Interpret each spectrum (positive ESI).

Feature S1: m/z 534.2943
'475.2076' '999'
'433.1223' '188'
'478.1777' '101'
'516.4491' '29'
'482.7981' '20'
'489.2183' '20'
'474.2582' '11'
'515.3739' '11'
Best ion formula, uncertain: C24H50KNO7P+. This scan alone may not settle the call. Retention 449 s.

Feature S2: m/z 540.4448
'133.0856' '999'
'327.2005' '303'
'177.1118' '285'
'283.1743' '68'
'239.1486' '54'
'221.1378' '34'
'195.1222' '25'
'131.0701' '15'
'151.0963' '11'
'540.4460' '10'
[M+NH4]+ of C28H58O8; a weak lead is CCCCCCCCCCCCCCOCCOCCOCCOCCOCCOCCOCCO or something close to it. Likely class: Organooxygen compounds. Retention 493 s.
Ranked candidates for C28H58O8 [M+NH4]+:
CCCCCCCCCCCCCCOCCOCCOCCOCCOCCOCCOCCO: 0.51
CCCCCCCCCCCCC(C)OCCOCCOCCOCCOCCOCCOCCO (in silico): 0.03
not listed: 0.46
Peak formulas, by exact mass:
540.4460: precursor
327.2005: C14H31O8+
283.1743: C12H27O7+
239.1486: C10H23O6+

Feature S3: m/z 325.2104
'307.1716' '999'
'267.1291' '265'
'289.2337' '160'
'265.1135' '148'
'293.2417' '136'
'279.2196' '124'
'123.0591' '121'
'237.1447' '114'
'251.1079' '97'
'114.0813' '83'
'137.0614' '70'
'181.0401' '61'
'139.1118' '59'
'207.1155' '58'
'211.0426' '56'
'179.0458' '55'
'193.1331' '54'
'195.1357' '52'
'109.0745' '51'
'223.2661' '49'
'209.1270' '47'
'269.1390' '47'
Neutral losses: HCl to 289.2337. By mass alone: 139.1118 C9H15O+. Retention 497 s.

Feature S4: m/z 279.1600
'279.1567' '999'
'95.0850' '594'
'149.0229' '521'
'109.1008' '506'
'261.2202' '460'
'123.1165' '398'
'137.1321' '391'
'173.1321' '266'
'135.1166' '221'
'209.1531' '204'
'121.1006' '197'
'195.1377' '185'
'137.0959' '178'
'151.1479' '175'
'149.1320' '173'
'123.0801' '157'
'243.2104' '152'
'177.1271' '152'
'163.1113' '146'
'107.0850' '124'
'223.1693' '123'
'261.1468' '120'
By mass alone: 173.1321 C13H17+, 163.1113 C11H15O+, 151.1479 C11H19+, 149.1320 C11H17+, 137.1321 C10H17+, 137.0959 C9H13O+, 135.1166 C10H15+, 123.1165 C9H15+, 123.0801 C8H11O+, 121.1006 C9H13+, 109.1008 C8H13+, 107.0850 C8H11+, 95.0850 C7H11+. Retention 566 s.

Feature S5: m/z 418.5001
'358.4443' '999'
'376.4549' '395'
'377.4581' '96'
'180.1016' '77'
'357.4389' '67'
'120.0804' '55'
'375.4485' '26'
Neutral losses: C3H6 to 376.4549. By mass alone: 120.0804 C8H10N+. Retention 662 s.

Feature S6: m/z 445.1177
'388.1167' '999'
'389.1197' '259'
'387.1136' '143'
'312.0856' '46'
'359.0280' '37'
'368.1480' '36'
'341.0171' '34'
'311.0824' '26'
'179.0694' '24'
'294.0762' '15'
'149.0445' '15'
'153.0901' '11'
Likely metal adduct ion. Retention 975 s.

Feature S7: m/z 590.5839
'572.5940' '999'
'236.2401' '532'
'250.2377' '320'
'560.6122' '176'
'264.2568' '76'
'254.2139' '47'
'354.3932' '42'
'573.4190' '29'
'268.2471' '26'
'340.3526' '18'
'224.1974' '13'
Best ion formula, uncertain: C39H76NO2+. Much of the strong signal is not assigned to this ion. Retention 1434 s.

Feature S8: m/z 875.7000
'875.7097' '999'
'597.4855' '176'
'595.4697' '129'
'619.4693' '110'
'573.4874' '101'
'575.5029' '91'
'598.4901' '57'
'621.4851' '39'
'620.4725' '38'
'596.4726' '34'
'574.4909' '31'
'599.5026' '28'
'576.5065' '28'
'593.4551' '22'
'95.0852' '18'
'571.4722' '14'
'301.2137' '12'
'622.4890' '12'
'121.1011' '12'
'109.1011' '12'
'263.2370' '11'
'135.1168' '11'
By mass alone: 135.1168 C10H15+, 121.1011 C9H13+, 109.1011 C8H13+, 95.0852 C7H11+. Retention 1603 s.

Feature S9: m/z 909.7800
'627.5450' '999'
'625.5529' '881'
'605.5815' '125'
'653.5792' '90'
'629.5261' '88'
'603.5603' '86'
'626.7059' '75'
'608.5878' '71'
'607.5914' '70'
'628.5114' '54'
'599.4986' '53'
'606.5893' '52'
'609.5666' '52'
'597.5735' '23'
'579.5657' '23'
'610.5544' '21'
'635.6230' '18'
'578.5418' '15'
The ion is C57H106NaO6+. Likely class: Glycerolipids. This scan alone may not settle the call. Retention 1713 s.
Peak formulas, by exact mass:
605.5815: C38H78NaO3+
599.4986: C37H68NaO4+

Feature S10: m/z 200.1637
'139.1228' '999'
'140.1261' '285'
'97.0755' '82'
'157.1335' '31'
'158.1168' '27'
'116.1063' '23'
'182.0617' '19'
Best ion formula, uncertain: C11H22NO2+. The call may need more than this one scan. Retention 2038 s.

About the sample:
Source: Homo sapiens
Mass spectrometer: LTQ Velos ETD
Sample: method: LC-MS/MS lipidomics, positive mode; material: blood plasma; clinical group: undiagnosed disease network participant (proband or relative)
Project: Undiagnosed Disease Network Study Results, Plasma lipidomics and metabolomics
